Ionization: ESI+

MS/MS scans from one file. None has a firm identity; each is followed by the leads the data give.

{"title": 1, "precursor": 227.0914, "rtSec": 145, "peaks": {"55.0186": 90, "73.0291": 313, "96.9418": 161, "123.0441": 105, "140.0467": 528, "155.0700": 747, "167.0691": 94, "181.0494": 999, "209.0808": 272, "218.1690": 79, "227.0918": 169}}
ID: Likely COc1cc(C(=O)CCO)cc(OC)c1O (C11H14O5, [M+H]+). Class: Organooxygen compounds. (p = 0.73).
Ranked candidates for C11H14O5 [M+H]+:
COc1cc(C(=O)CCO)cc(OC)c1O, p=73%
something else, p=27%
Peak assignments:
m/z 55.0186 C3H3O+
m/z 73.0291 C3H5O2+
m/z 123.0441 C7H7O2+
m/z 140.0467 C7H8O3+•
m/z 155.0700 C8H11O3+ (C3H4O2 lost)
m/z 181.0494 C9H9O4+ (C2H6O lost)
m/z 209.0808 C11H13O4+ (H2O lost)
m/z 227.0918 C11H15O5+ precursor

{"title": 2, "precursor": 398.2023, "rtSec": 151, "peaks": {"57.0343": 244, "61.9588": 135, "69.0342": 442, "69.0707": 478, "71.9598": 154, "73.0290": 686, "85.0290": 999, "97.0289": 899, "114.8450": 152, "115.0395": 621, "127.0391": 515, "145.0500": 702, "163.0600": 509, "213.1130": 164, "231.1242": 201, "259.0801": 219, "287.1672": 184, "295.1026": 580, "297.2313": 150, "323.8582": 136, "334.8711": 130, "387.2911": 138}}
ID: [M+NH4]+ of C16H28O10; a weak lead is C=C(C)CCOC1OC(COC2OCC(O)C(O)C2O)C(O)C(O)C1O or something close to it. Class: Fatty Acyls. (p = 0.52).
Peak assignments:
m/z 57.0343 C3H5O+
m/z 69.0342 C4H5O+
m/z 69.0707 C5H9+
m/z 73.0290 C3H5O2+
m/z 85.0290 C4H5O2+
m/z 97.0289 C5H5O2+
m/z 115.0395 C5H7O3+
m/z 127.0391 C6H7O3+
m/z 145.0500 C6H9O4+
m/z 163.0600 C6H11O5+
m/z 213.1130 C11H17O4+
m/z 295.1026 C11H19O9+

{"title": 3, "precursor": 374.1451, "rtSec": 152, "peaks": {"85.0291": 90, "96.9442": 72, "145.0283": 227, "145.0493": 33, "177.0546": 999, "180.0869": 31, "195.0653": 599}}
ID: [M+NH4]+ of C16H20O9; a weak lead is COc1cc(C=CC(=O)O)ccc1OC1OC(CO)C(O)C(O)C1O or something close to it. Class: Organooxygen compounds. (p = 0.61).
Ranked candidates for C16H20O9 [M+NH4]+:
COc1cc(C=CC(=O)O)ccc1OC1OC(CO)C(O)C(O)C1O, p=61%
Feruloyl Hexoside, COc1cc(C=CC(=O)OC2OC(CO)C(O)C(O)C2O)ccc1O, p=12%
something else, p=27%
Peak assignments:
m/z 85.0291 C4H5O2+
m/z 145.0283 C9H5O2+
m/z 177.0546 C10H9O3+
m/z 195.0653 C10H11O4+

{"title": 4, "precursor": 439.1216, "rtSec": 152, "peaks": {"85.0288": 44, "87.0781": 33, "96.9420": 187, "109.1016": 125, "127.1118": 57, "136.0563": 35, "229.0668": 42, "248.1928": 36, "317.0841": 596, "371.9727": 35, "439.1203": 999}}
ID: [M+Na]+ of C18H24O11; a weak lead is O=C(OC1OC(COC2OCC(O)C(O)C2O)C(O)C(O)C1O)c1ccccc1 or something close to it. Class: Organooxygen compounds. (p = 0.50).
Ranked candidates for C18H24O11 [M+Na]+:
O=C(OC1OC(COC2OCC(O)C(O)C2O)C(O)C(O)C1O)c1ccccc1, p=34%
Paeonicluside, O=Cc1ccccc1OC1OC(COC2OCC(O)C(O)C2O)C(O)C(O)C1O, p=9%
O=C(OC1OC(COC2OCC(O)(CO)C2O)C(O)C(O)C1O)c1ccccc1 (in silico), p=3%
something else, p=54%
Peak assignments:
m/z 85.0288 C4H5O2+
m/z 109.1016 C8H13+
m/z 127.1118 C8H15O+
m/z 317.0841 C11H18NaO9+
m/z 439.1203 C18H24NaO11+ precursor

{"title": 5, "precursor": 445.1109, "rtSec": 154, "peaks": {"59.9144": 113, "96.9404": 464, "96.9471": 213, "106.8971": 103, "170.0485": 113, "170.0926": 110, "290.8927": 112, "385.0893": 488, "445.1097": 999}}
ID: Composition C17H26KO11+; not identified further. Another ion of the same compound would help confirm this.

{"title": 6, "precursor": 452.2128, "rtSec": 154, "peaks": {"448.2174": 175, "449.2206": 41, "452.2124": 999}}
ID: Composition C19H34NO11+; not identified further. This scan alone may not settle the call.

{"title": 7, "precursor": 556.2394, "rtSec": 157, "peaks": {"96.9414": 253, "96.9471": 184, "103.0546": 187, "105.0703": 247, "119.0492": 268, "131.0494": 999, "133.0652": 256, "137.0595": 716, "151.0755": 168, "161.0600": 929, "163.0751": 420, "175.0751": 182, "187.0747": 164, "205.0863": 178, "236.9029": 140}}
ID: [M+NH4]+ of C26H34O12; a weak lead is COc1cc(C(OC2OC(CO)C(O)C(O)C2O)C(CO)Oc2ccc(C=CCO)cc2OC)ccc1O or something close to it. (p = 0.52).
Ranked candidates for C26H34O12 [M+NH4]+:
Citrusin A, COc1cc(C=CCO)ccc1OC(CO)C(O)c1ccc(OC2OC(CO)C(O)C(O)C2O)c(OC)c1, p=30%
COc1ccc(C(OC2OC(CO)C(O)C(O)C2O)C(CO)Oc2ccc(C=CCO)cc2OC)cc1O, p=13%
COc1cc(C(OC2OC(CO)C(O)C(O)C2O)C(CO)Oc2ccc(C=CCO)cc2OC)ccc1O, p=11%
COc1cc(C(O)C(CO)Oc2ccc(C=CCOC3OC(CO)C(O)C(O)C3O)cc2OC)ccc1O, p=7%
COc1cc(C(O)C(COC2OC(CO)C(O)C(O)C2O)Oc2ccc(C=CCO)cc2OC)ccc1O, p=7%
something else, p=32%
Peak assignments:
m/z 103.0546 C8H7+
m/z 105.0703 C8H9+
m/z 119.0492 C8H7O+
m/z 131.0494 C9H7O+
m/z 133.0652 C9H9O+
m/z 137.0595 C8H9O2+
m/z 151.0755 C9H11O2+
m/z 161.0600 C10H9O2+
m/z 163.0751 C10H11O2+
m/z 175.0751 C11H11O2+
m/z 187.0747 C12H11O2+
m/z 205.0863 C12H13O3+

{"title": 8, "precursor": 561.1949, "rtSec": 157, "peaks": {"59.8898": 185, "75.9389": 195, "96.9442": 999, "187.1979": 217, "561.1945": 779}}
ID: Composition C26H34NaO12+; not identified further. Another ion of the same compound would help confirm this. Some main peaks are unassigned, so the spectrum may be mixed.

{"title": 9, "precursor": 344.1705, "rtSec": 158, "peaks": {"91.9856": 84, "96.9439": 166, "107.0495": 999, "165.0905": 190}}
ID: Tentative composition C16H26NO7+. (p = 0.81).
Peak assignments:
m/z 107.0495 C7H7O+
m/z 165.0905 C10H13O2+

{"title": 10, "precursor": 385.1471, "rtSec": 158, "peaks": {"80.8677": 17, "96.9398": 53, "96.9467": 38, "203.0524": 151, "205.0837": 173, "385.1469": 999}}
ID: [M+Na]+ of C16H26O9; a weak lead is CC1=C(COC2OC(CO)C(O)C(O)C2O)C(C(CO)C(=O)O)CC1 or something close to it. Class: Prenol lipids. (p = 0.65).
Ranked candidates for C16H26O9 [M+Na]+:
CC1=C(COC2OC(CO)C(O)C(O)C2O)C(C(CO)C(=O)O)CC1, p=65%
something else, p=35%
Peak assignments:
m/z 203.0524 C6H12NaO6+
m/z 205.0837 C10H14NaO3+
m/z 385.1469 C16H26NaO9+ precursor

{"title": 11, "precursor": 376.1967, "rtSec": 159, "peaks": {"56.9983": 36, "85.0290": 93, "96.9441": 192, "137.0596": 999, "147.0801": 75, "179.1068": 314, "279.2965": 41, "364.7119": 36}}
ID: [M+NH4]+ of C17H26O8; a weak lead is COc1cc(CCC(C)O)ccc1OC1OC(CO)C(O)C(O)C1O or something close to it. (p = 0.52).
Ranked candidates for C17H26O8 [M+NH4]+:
COc1cc(CCC(C)O)ccc1OC1OC(CO)C(O)C(O)C1O, p=35%
something else, p=65%
Peak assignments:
m/z 85.0290 C4H5O2+
m/z 137.0596 C8H9O2+
m/z 147.0801 C10H11O+
m/z 179.1068 C11H15O2+

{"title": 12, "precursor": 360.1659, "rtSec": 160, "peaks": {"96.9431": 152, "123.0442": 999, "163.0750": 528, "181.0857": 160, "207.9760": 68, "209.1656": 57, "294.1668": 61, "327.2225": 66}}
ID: [M+NH4]+ of C16H22O8; a weak lead is CC(=O)CCc1ccc(OC2OC(CO)C(O)C(O)C2O)c(O)c1 or something close to it. Class: Organooxygen compounds. (p = 0.51).
Ranked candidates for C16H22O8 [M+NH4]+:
Myzodendrone, CC(=O)CCc1ccc(O)c(OC2OC(CO)C(O)C(O)C2O)c1, p=16%
CC(=O)CCc1ccc(OC2OC(CO)C(O)C(O)C2O)c(O)c1, p=8%
something else, p=76%
Peak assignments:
m/z 123.0442 C7H7O2+
m/z 163.0750 C10H11O2+
m/z 181.0857 C10H13O3+

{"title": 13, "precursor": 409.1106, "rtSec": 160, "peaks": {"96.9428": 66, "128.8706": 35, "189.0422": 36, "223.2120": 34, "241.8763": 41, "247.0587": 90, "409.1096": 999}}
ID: Composition C17H22NaO10+; not identified further. Another ion of the same compound would help confirm this.

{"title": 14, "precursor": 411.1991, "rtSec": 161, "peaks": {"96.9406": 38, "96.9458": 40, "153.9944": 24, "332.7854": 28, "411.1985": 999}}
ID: Composition C19H32NaO8+; not identified further. Another ion of the same compound would help confirm this.

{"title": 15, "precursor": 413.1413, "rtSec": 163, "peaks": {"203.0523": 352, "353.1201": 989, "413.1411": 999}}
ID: [M+Na]+ of C17H26O10; a weak lead is reptoside, CC(=O)OC1(C)CCC2(O)C=COC(OC3OC(CO)C(O)C(O)C3O)C21 or something close to it. Class: Prenol lipids. (p = 0.64).
Ranked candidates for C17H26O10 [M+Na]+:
reptoside, CC(=O)OC1(C)CCC2(O)C=COC(OC3OC(CO)C(O)C(O)C3O)C21, p=47%
CC(=O)OC1(C)CC(O)C2C=COC(OC3OC(CO)C(O)C(O)C3O)C21, p=12%
CC(=O)OC1(C)CCC2(O)C=COC(OCC3OC(O)C(O)C(O)C3O)C21, p=12%
something else, p=29%
Peak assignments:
m/z 203.0523 C6H12NaO6+
m/z 353.1201 C15H22NaO8+ (C2H4O2 lost)
m/z 413.1411 C17H26NaO10+ precursor

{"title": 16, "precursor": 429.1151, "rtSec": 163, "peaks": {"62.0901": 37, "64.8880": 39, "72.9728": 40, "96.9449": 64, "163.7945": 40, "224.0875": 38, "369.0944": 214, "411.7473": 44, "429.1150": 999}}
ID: Tentative composition C20H22NaO9+.

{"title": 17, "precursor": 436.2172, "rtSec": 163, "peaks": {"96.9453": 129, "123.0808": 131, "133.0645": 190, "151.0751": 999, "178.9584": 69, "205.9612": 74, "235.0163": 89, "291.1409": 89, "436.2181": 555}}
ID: Low-mass fragments fit 133.0645 C9H9O+, 123.0808 C8H11O+.

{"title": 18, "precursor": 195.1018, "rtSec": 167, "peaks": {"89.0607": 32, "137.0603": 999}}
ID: [M+H]+ of C11H14O3; best candidate, uncertain: Zingerone, COc1cc(CCC(C)=O)ccc1O. Class: Phenols. (p = 0.55).
Ranked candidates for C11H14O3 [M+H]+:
Zingerone, COc1cc(CCC(C)=O)ccc1O, p=55%
something else, p=45%
Peak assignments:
m/z 137.0603 C8H9O2+ (C3H6O lost)

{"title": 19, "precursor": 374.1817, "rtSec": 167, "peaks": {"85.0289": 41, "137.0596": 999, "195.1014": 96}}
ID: [M+NH4]+ of C17H24O8; a weak lead is Zingerone I(2)-glucopyranoside, COc1cc(CCC(C)=O)ccc1OC1OC(CO)C(O)C(O)C1O or something close to it. Class: Organooxygen compounds. (p = 0.68).
Ranked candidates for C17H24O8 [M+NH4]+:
Zingerone I(2)-glucopyranoside, COc1cc(CCC(C)=O)ccc1OC1OC(CO)C(O)C(O)C1O, p=68%
something else, p=32%
Peak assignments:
m/z 85.0289 C4H5O2+
m/z 137.0596 C8H9O2+
m/z 195.1014 C11H15O3+

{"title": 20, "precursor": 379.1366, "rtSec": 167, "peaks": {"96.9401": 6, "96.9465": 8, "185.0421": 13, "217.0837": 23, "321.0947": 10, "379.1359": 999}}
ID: C17H24NaO8+; most likely C17H24O8 as [M+Na]+. No structure assigned. (p = 0.74).
Ranked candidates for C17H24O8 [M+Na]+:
CC(C)C(=O)Cc1ccc(O)cc1OC1OC(CO)C(O)C(O)C1O, p=18%
Zingerone I(2)-glucopyranoside, COc1cc(CCC(C)=O)ccc1OC1OC(CO)C(O)C(O)C1O, p=5%
O=C(O)CCCCc1ccc(OC2OC(CO)C(O)C(O)C2O)cc1 (in silico), p=3%
something else, p=74%
Peak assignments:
m/z 185.0421 C6H10NaO5+
m/z 217.0837 C11H14NaO3+
m/z 321.0947 C14H18NaO7+ (C3H6O lost)
m/z 379.1359 C17H24NaO8+ precursor

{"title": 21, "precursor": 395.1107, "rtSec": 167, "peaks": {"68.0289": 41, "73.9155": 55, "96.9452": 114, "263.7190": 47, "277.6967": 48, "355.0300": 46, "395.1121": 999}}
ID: Composition C17H24KO8+; not identified further. Another ion of the same compound would help confirm this.

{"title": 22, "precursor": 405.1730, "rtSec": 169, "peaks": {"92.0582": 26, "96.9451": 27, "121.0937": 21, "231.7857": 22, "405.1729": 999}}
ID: Composition C16H30NaO10+; not identified further. Another ion of the same compound would help confirm this.
